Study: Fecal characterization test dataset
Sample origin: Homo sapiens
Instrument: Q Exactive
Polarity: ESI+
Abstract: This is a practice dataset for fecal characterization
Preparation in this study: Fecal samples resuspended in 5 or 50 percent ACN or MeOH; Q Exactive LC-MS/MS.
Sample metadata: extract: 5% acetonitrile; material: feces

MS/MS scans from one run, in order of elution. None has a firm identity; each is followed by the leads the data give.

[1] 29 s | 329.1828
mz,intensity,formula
312.1548,17,C14H22N3O5+ (NH3 lost)
295.1280,58,
253.1178,31,C12H17N2O4+ (C2H8N2O lost)
225.1233,45,C11H17N2O3+
215.1390,54,C10H19N2O3+
212.1032,9,C9H14N3O3+
195.0762,10,C9H11N2O3+
184.1081,13,C8H14N3O2+
72.0810,22,C4H10N+
70.0654,100,C4H8N+
-> Tentatively Asn-Pro-Val, CC(C)C(NC(=O)C1CCCN1C(=O)C(N)CC(N)=O)C(=O)O or a related isomer (C14H24N4O5, [M+H]+). (p = 0.70).
Ranked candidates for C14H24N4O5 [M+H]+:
- Asn-Pro-Val, CC(C)C(NC(=O)C1CCCN1C(=O)C(N)CC(N)=O)C(=O)O (0.70)
- not listed (0.30)

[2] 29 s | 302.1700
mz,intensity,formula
302.1706,12,C13H24N3O5+ (precursor)
243.1702,5,C12H23N2O3+ (CHNO2 lost)
215.1391,61,C10H19N2O3+ (C3H5NO2 lost)
185.0920,33,C8H13N2O3+
157.0972,56,C7H13N2O2+
127.0390,4,
118.0861,4,C5H12NO2+
72.0810,15,C4H10N+
70.0654,100,C4H8N+
60.0448,11,C2H6NO+
-> [M+H]+ of C13H23N3O5; probably Ser-Pro-Val, CC(C)C(NC(=O)C1CCCN1C(=O)C(N)CO)C(=O)O or a near isomer. Likely class: Carboxylic acids and derivatives. (p = 0.73).
Ranked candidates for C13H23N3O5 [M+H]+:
- Ser-Pro-Val, CC(C)C(NC(=O)C1CCCN1C(=O)C(N)CO)C(=O)O (0.73)
- not listed (0.27)

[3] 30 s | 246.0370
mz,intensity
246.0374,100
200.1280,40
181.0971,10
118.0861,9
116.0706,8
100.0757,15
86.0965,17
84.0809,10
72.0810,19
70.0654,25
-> Ion formula C10H9NNaO5+; adduct and structure open. Another ion of the same compound would help confirm this.

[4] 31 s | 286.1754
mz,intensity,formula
286.1757,13,C13H24N3O4+ (precursor)
216.1424,4,
215.1390,79,C10H19N2O3+ (C3H5NO lost)
187.1076,7,C8H15N2O3+ (C5H9NO lost)
185.0921,5,C8H13N2O3+
169.0971,28,C8H13N2O2+
141.1021,39,C7H13N2O+
86.0964,4,
72.0810,7,C4H10N+
70.0654,100,C4H8N+
-> Tentatively Ala-Pro-Val, CC(N)C(=O)N1CCCC1C(=O)NC(C(=O)O)C(C)C or a related isomer (C13H23N3O4, [M+H]+). Likely class: Carboxylic acids and derivatives. (p = 0.65).
Ranked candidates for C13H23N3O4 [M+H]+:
- Ala-Pro-Val, CC(N)C(=O)N1CCCC1C(=O)NC(C(=O)O)C(C)C (0.65)
- not listed (0.35)

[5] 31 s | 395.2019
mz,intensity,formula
341.1705,20,C16H25N2O6+ (3 H2O lost)
311.1594,100,C15H23N2O5+ (CH8O4 lost)
233.1494,15,C10H21N2O4+
215.1390,13,C10H19N2O3+
136.0392,15,C7H6NO2+
132.1018,21,C6H14NO2+
110.0599,13,C6H8NO+
86.0964,21,C5H12N+
74.0602,15,C3H8NO+
58.0655,14,C3H8N+
-> Ion C16H31N2O9+, likely [M+H]+ of C16H30N2O9; structure open. Likely class: Carboxylic acids and derivatives. (p = 0.87)

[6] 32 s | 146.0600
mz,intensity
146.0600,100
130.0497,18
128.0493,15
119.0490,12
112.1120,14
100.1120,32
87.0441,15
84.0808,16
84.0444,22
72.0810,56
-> Tentative composition C9H8NO+. A better scan would help confirm this.

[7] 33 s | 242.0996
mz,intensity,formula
242.0997,100,C9H17NNaO5+ (precursor)
225.1597,12,
224.0898,14,C9H15NNaO4+ (H2O lost)
197.1283,5,
153.0521,10,C6H10NaO3+ (C3H7NO2 lost)
141.1021,5,
112.0368,11,C3H7NNaO2+
86.0964,8,C5H12N+
84.0808,4,C5H10N+
83.0604,6,
-> Likely pantothenic acid, CC(C)(CO)C(O)C(=O)NCCC(=O)O (C9H17NO5, [M+Na]+). Likely class: Organooxygen compounds. (p = 0.74).
Ranked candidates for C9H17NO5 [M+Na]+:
- pantothenic acid, CC(C)(CO)C(O)C(=O)NCCC(=O)O (0.74)
- 3-[(2,4-dihydroxy-4-methylpentanoyl)amino]propanoic acid, CC(C)(O)CC(O)C(=O)NCCC(=O)O (0.06)
- CC(C)(CO)C(O)C(=O)OCCC(N)=O (0.05)
- not listed (0.15)

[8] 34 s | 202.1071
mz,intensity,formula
202.1072,100,C9H16NO4+ (precursor)
184.0967,37,C9H14NO3+ (H2O lost)
162.0548,16,
156.1382,62,
142.0862,36,C7H12NO2+ (C2H4O2 lost)
124.0756,33,C7H10NO+ (C2H6O3 lost)
116.0341,34,C4H6NO3+ from *C(=O)NCCC(=O)O
98.0236,22,C4H4NO2+
86.0964,38,C5H12N+
73.0286,16,C3H5O2+
-> Likely pantothenic acid, CC(C)(CO)C(O)C(=O)NCCC(=O)O (C9H17NO5, [M+H-H2O]+). Likely class: Organooxygen compounds. (p = 0.84).
Ranked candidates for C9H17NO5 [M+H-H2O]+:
- pantothenic acid, CC(C)(CO)C(O)C(=O)NCCC(=O)O (0.84)
- not listed (0.16)
